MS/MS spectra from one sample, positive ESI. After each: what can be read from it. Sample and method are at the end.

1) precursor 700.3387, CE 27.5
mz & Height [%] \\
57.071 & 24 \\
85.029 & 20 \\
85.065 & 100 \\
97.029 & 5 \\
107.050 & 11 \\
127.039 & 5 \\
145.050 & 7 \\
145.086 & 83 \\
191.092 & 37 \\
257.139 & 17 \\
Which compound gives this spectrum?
Candidate ion formulas, none certain: C30H54NO17+, score 0.86. Assuming C30H54NO17+: assigned ions: 257.139 C13H21O5+, 191.092 C8H15O5+, 145.086 C7H13O3+, 145.050 C6H9O4+, 127.039 C6H7O3+, 107.050 C7H7O+, 97.029 C5H5O2+, 85.065 C5H9O+, 85.029 C4H5O2+, 57.071 C4H9+.

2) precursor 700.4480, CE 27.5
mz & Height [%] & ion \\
57.071 & 38 & C4H9+ \\
71.086 & 31 & C5H11+ \\
81.071 & 16 & C6H9+ \\
85.029 & 17 & C4H5O2+ \\
85.102 & 17 & C6H13+ \\
91.040 & 14 & C3H7O3+ \\
95.086 & 24 & C7H11+ \\
267.268 & 24 & C18H35O+ \\
341.305 & 100 & C21H41O3+ \\
359.316 & 30 & C21H43O4+ \\
Best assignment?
Ion formula probably C33H66NO14+.

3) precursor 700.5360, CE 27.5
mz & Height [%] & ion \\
67.055 & 15 & C5H7+ \\
79.055 & 13 & C6H7+ \\
81.071 & 12 & C6H9+ \\
91.055 & 10 & C7H7+ \\
93.071 & 10 & C7H9+ \\
94.066 & 20 & C6H8N+ \\
95.086 & 10 & C7H11+ \\
248.238 & 100 & C17H30N+ \\
502.462 & 26 & C33H60NO2+ \\
520.472 & 17 & C33H62NO3+ \\
What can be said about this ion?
Probably HexCer 33:2;O3, C39H73NO9, as [M+H]+.

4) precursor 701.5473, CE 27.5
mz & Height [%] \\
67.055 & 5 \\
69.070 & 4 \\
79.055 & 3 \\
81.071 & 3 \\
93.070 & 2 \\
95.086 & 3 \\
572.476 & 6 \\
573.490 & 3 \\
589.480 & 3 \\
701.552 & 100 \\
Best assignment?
By mass alone: 95.086 C7H11+, 93.070 C7H9+, 81.071 C6H9+, 69.070 C5H9+, 67.055 C5H7+. Candidate ion formulas, none certain: C42H73N2O6+, score 0.17.

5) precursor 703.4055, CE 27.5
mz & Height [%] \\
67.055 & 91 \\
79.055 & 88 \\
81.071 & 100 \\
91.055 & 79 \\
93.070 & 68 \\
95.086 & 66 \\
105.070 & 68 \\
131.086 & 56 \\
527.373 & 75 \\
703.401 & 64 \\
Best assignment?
By mass alone: 131.086 C10H11+, 105.070 C8H9+, 95.086 C7H11+, 93.070 C7H9+, 91.055 C7H7+, 81.071 C6H9+, 79.055 C6H7+. Possible markers: 91.055 (benzyl or tropylium).

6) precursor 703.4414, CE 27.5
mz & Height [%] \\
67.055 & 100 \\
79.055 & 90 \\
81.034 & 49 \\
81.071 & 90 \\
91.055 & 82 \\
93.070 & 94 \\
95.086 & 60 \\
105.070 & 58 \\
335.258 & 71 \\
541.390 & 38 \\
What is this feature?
Losses from the precursor: C6H10O5 to 541.390. By mass alone: 105.070 C8H9+, 95.086 C7H11+, 93.070 C7H9+, 91.055 C7H7+, 81.071 C6H9+, 81.034 C5H5O+, 79.055 C6H7+. Possible markers: 91.055 (benzyl or tropylium).

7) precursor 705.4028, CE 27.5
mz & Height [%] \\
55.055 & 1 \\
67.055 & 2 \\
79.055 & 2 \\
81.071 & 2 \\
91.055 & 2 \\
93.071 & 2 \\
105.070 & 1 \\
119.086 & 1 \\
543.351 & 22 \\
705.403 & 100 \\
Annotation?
Losses from the precursor: C6H10O5 to 543.351. By mass alone: 119.086 C9H11+, 105.070 C8H9+, 93.071 C7H9+, 91.055 C7H7+, 81.071 C6H9+, 79.055 C6H7+. Candidate ion formulas, none certain: C33H62NaO14+, score 0.35.

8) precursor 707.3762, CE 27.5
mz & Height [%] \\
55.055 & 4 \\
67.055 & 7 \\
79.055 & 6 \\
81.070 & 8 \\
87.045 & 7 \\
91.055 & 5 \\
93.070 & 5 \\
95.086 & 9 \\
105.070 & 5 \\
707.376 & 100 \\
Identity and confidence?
By mass alone: 105.070 C8H9+, 95.086 C7H11+, 93.070 C7H9+, 91.055 C7H7+, 87.045 C4H7O2+, 81.070 C6H9+, 79.055 C6H7+. Possible markers: 91.055 (benzyl or tropylium).

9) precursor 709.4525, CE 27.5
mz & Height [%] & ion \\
55.055 & 24 & C4H7+ \\
67.055 & 78 & C5H7+ \\
79.055 & 39 & C6H7+ \\
81.071 & 100 & C6H9+ \\
93.071 & 44 & C7H9+ \\
95.086 & 38 & C7H11+ \\
107.086 & 26 & C8H11+ \\
243.159 & 25 & C13H23O4+ \\
335.258 & 56 & C21H35O3+ \\
503.373 & 51 &  \\
Annotation?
Ion formula probably C39H65O11+.

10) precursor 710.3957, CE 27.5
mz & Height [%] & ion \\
67.055 & 66 & C5H7+ \\
79.055 & 65 & C6H7+ \\
81.071 & 78 & C6H9+ \\
91.055 & 58 & C7H7+ \\
93.071 & 92 & C7H9+ \\
105.070 & 51 & C8H9+ \\
107.050 & 99 & C7H7O+ \\
133.101 & 43 & C10H13+ \\
259.205 & 53 &  \\
351.252 & 100 &  \\
Which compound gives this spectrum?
C33H60NO15+; most likely C33H56O15 as [M+NH4]+. No structure assigned.

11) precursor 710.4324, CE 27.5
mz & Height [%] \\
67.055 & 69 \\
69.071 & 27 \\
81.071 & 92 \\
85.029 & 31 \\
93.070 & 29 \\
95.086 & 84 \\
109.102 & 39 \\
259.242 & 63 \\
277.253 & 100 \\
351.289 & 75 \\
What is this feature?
By mass alone: 109.102 C8H13+, 95.086 C7H11+, 93.070 C7H9+, 85.029 C4H5O2+, 81.071 C6H9+. Candidate ion formulas, none certain: C34H64NO14+, score 0.45.

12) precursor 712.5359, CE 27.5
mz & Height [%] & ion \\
67.055 & 16 & C5H7+ \\
79.055 & 17 & C6H7+ \\
81.071 & 25 & C6H9+ \\
91.055 & 21 & C7H7+ \\
93.071 & 15 & C7H9+ \\
94.066 & 26 & C6H8N+ \\
95.086 & 16 & C7H11+ \\
105.070 & 14 & C8H9+ \\
260.238 & 100 & C18H30N+ \\
532.473 & 25 & C34H62NO3+ \\
Best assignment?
Tentatively the lipid HexCer 34:3;O3 (C40H73NO9, [M+H]+).

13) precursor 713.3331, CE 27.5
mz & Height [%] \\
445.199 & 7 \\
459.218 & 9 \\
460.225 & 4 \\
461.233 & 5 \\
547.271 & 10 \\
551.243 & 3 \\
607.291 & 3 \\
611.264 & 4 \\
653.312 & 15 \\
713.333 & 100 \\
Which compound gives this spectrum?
Losses from the precursor: C2H4O2 to 653.312.

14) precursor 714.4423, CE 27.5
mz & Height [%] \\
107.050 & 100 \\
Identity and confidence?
By mass alone: 107.050 C7H7O+. Candidate ion formulas, none certain: C37H64NO12+, score 0.75. The first would be C37H60O12 as [M+NH4]+.

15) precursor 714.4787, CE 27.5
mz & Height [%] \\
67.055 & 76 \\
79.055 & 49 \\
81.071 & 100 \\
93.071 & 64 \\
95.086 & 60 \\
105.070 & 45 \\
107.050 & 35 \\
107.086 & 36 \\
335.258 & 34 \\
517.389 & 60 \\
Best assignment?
By mass alone: 107.086 C8H11+, 107.050 C7H7O+, 105.070 C8H9+, 95.086 C7H11+, 93.071 C7H9+, 81.071 C6H9+, 79.055 C6H7+.

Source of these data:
Species named by the depositors: Bletilla striata
Instrument: Q Exactive
Project: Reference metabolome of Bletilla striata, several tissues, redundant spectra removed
